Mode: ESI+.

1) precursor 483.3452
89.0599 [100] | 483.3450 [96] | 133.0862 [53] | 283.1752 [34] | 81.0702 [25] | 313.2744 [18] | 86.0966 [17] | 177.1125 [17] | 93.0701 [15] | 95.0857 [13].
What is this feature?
Small ions: 133.0862 C6H13O3+, 95.0857 C7H11+, 93.0701 C7H9+, 89.0599 C4H9O2+, 86.0966 C5H12N+, 81.0702 C6H9+. Often a marker: 133.0862 (polyethylene glycol unit), 89.0599 (polyethylene glycol unit), 86.0966 (leucine or isoleucine immonium); isomers are possible. Elutes at 6.9 min.

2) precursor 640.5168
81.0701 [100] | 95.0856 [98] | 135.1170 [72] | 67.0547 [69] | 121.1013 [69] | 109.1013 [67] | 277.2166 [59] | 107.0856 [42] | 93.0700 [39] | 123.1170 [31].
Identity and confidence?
Small ions: 135.1170 C10H15+, 123.1170 C9H15+, 109.1013 C8H13+, 107.0856 C8H11+, 95.0856 C7H11+, 93.0700 C7H9+, 81.0701 C6H9+, 67.0547 C5H7+. Ranked ion formulas (unconfirmed): C37H70NO7+ (score 0.44, explains 100%). Elutes at 6.9 min.

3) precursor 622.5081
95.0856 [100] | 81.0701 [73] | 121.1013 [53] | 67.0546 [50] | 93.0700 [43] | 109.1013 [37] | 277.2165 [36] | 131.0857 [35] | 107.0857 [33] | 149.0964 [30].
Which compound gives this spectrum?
Small ions: 149.0964 C10H13O+, 131.0857 C10H11+, 109.1013 C8H13+, 107.0857 C8H11+, 95.0856 C7H11+, 93.0700 C7H9+, 81.0701 C6H9+, 67.0546 C5H7+. Ranked ion formulas (unconfirmed): C34H72NO6S+ (score 0.37, explains 100%). Elutes at 6.9 min.

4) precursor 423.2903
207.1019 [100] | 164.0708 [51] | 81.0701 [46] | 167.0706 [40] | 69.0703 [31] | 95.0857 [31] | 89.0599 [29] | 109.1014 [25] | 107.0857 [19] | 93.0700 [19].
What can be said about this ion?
Tentative composition C28H39O3+. (p = 0.54). Elutes at 6.9 min.
Peaks: m/z 69.0703 C5H9+; m/z 81.0701 C6H9+; m/z 93.0700 C7H9+; m/z 95.0857 C7H11+; m/z 107.0857 C8H11+; m/z 109.1014 C8H13+; m/z 167.0706 C9H11O3+; m/z 207.1019 C12H15O3+

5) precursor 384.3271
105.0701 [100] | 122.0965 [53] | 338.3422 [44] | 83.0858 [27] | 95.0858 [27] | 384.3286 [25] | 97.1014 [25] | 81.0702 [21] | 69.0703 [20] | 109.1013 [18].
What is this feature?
A weak lead: FA 18:2 amide of phenethylamine, C26H41NO, [M+H]+. (p = 0.56). Elutes at 6.9 min.
Peaks: m/z 69.0703 C5H9+; m/z 81.0702 C6H9+; m/z 83.0858 C6H11+; m/z 95.0858 C7H11+; m/z 97.1014 C7H13+; m/z 105.0701 C8H9+; m/z 109.1013 C8H13+; m/z 122.0965 C8H12N+; m/z 384.3286 C26H42NO+ precursor

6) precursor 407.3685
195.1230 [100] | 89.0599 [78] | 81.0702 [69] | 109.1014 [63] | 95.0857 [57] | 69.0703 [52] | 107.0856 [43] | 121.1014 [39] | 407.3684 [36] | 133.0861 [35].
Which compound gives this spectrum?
Ion formula C30H47+; adduct and structure open. This scan alone may not settle the call. (p = 0.93). Elutes at 6.9 min.
Peaks: m/z 69.0703 C5H9+; m/z 81.0702 C6H9+; m/z 95.0857 C7H11+; m/z 107.0856 C8H11+; m/z 109.1014 C8H13+; m/z 407.3684 C30H47+ precursor

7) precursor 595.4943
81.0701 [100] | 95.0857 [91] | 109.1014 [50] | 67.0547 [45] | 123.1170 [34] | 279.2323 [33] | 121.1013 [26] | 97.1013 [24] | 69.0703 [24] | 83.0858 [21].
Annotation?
Tentative composition C36H67O6+. Elutes at 6.9 min.
Peaks: m/z 67.0547 C5H7+; m/z 69.0703 C5H9+; m/z 81.0701 C6H9+; m/z 83.0858 C6H11+; m/z 95.0857 C7H11+; m/z 97.1013 C7H13+; m/z 109.1014 C8H13+; m/z 123.1170 C9H15+; m/z 279.2323 C18H31O2+

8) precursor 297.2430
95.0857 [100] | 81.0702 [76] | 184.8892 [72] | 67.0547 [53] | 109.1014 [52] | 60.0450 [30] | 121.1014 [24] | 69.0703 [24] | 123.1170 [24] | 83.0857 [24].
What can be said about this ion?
A weak lead: FA 18:1;O2, C18H34O4, [M+H-H2O]+. (p = 0.54). Elutes at 6.9 min.
Peaks: m/z 67.0547 C5H7+; m/z 69.0703 C5H9+; m/z 81.0702 C6H9+; m/z 83.0857 C6H11+; m/z 95.0857 C7H11+; m/z 109.1014 C8H13+; m/z 123.1170 C9H15+

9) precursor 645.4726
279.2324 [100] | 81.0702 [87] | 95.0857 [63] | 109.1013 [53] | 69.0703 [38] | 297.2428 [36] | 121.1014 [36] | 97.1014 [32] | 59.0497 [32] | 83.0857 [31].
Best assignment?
Ranked ion formulas (unconfirmed): C39H65O7+ (score 0.85, explains 96%). The first would be C39H64O7 as [M+H]+. Under C39H65O7+: fragments: 297.2428 C18H33O3+, 279.2324 C18H31O2+, 109.1013 C8H13+, 97.1014 C7H13+, 95.0857 C7H11+, 83.0857 C6H11+, 81.0702 C6H9+, 69.0703 C5H9+, 59.0497 C3H7O+. Elutes at 6.9 min.

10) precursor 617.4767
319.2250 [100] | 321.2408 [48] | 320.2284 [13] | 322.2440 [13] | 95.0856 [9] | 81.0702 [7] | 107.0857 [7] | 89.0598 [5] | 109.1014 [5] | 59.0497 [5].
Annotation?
Likely formula C36H66O6 ([M+Na]+, ion C36H66NaO6+). (p = 0.72). Elutes at 6.9 min.
Peaks: m/z 59.0497 C3H7O+; m/z 81.0702 C6H9+; m/z 95.0856 C7H11+; m/z 107.0857 C8H11+; m/z 109.1014 C8H13+; m/z 319.2250 C18H32NaO3+; m/z 321.2408 C18H34NaO3+

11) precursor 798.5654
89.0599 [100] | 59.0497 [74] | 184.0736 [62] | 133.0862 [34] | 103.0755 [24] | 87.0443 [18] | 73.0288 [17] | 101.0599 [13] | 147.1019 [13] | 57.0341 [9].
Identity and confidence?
Probably PC 36:4;O, C44H80NO9P, as [M+H]+. This scan alone may not settle the call. (p = 0.88). Elutes at 6.9 min.
Peaks: m/z 57.0341 C3H5O+; m/z 59.0497 C3H7O+; m/z 73.0288 C3H5O2+; m/z 87.0443 C4H7O2+; m/z 101.0599 C5H9O2+; m/z 103.0755 C5H11O2+; m/z 147.1019 C7H15O3+; m/z 184.0736 C5H15NO4P+

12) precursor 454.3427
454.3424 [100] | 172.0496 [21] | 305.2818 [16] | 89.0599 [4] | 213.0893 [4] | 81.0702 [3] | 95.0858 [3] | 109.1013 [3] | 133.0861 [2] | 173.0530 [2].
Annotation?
Small ions: 133.0861 C6H13O3+, 109.1013 C8H13+, 95.0858 C7H11+, 89.0599 C4H9O2+, 81.0702 C6H9+. Often a marker: 89.0599 (polyethylene glycol unit); isomers are possible. Elutes at 6.9 min.

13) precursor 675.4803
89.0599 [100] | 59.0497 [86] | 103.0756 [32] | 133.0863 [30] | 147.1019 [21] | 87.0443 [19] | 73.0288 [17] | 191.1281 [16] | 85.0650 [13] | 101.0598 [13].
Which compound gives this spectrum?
Small ions: 147.1019 C7H15O3+, 133.0863 C6H13O3+, 103.0756 C5H11O2+, 101.0598 C5H9O2+, 89.0599 C4H9O2+, 87.0443 C4H7O2+, 85.0650 C5H9O+, 73.0288 C3H5O2+, 59.0497 C3H7O+. Often a marker: 133.0863 (polyethylene glycol unit), 89.0599 (polyethylene glycol unit); isomers are possible. Ranked ion formulas (unconfirmed): C35H67N2O10+ (score 0.11, explains 85%). Elutes at 6.9 min.

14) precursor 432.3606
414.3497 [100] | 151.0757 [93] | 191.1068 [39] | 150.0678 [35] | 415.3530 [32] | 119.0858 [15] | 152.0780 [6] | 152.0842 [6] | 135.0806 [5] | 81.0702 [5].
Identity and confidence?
Precursor loses H2O to 414.3497. Small ions: 151.0757 C9H11O2+, 135.0806 C9H11O+, 119.0858 C9H11+, 81.0702 C6H9+. Ranked ion formulas (unconfirmed): C24H51NO3P+ (score 0.17, explains 79%). Elutes at 7.0 min.

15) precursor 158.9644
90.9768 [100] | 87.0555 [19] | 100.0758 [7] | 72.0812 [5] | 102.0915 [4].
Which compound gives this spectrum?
Likely inorganic or metal-containing ion. This scan alone may not settle the call. (p = 0.78). Elutes at 7.0 min.

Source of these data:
Organism or sample type: Mus musculus
MS platform: Q Exactive
Preparation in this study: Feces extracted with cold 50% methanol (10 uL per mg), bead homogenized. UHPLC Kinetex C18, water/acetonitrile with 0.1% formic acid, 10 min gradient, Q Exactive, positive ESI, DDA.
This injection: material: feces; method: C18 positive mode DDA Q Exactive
Project: Maternal Infant Mouse Antibiotics
